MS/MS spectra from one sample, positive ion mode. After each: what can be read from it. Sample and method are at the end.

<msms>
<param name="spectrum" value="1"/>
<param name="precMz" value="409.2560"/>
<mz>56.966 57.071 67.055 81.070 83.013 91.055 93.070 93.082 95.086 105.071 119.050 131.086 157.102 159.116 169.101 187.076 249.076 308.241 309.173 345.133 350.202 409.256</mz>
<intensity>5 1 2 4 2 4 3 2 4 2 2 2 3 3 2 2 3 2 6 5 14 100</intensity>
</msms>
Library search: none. Formula: undetermined. Small ions: 169.101 C13H13+, 159.116 C12H15+, 157.102 C12H13+, 93.070 C7H9+, 83.013 C4H3O2+, 81.070 C6H9+, 67.055 C5H7+. Collision energy 27.5.

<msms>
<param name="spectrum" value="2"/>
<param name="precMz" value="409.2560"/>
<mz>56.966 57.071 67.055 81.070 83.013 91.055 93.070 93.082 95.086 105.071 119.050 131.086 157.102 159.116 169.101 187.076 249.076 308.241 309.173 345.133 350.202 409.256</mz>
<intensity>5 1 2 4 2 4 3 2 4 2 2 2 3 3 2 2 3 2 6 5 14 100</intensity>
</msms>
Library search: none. Formula: undetermined. Small ions: 169.101 C13H13+, 159.116 C12H15+, 157.102 C12H13+, 93.070 C7H9+, 83.013 C4H3O2+, 81.070 C6H9+, 67.055 C5H7+. Collision energy 27.5.

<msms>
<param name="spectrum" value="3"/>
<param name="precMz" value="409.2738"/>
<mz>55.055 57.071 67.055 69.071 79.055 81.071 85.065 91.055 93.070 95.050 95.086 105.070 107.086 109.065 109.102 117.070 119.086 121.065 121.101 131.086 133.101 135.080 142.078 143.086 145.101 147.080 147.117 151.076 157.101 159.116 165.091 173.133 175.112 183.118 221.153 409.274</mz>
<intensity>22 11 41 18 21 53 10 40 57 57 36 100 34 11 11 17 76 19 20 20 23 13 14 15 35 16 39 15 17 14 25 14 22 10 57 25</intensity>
<ann>"C4H7+" "C4H9+" "C5H7+" "C5H9+" "C6H7+" "C6H9+" "C5H9O+" "C7H7+" "C7H9+" "C6H7O+" "C7H11+" "C8H9+" "C8H11+" "C7H9O+" "C8H13+" "C9H9+" "C9H11+" "C8H9O+" "C9H13+" "C10H11+" "C10H13+" "C9H11O+" "C11H10+•" "C11H11+" "C11H13+" "C10H11O+" "C11H15+" "C9H11O2+" "C12H13+" "C12H15+" "C10H13O2+" "C13H17+" "C12H15O+" "C14H15+" "C14H21O2+" "C27H37O3+ (precursor)"</ann>
</msms>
Ion C27H37O3+, likely [M+H]+ of C27H36O3; structure open. Confidence 0.80. Collision energy 27.5.
Structure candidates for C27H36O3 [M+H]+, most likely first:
  Apo-10'-violaxanthal, CC(C=CC=O)=CC=CC=C(C)C=CC=C(C)C=CC12OC1(C)CC(O)CC2(C)C, p=23%
  CC(C=CC=O)=CC=CC=C(C)C=CC=C(C)C1C=C2C(C)(C)CC(O)CC2(C)O1 (in silico), p=5%
  CC(=O)CCCC(C)(C)C(=O)C=CC(C)=CC=CC(C)=CC=CC=C(C)C=CC=O, p=3%
  not listed, p=69%

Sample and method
Species named by the depositors: Ginkgo biloba
Acquired on: Q Exactive
Dataset: Reference metabolome of Ginkgo biloba, several tissues, redundant spectra removed
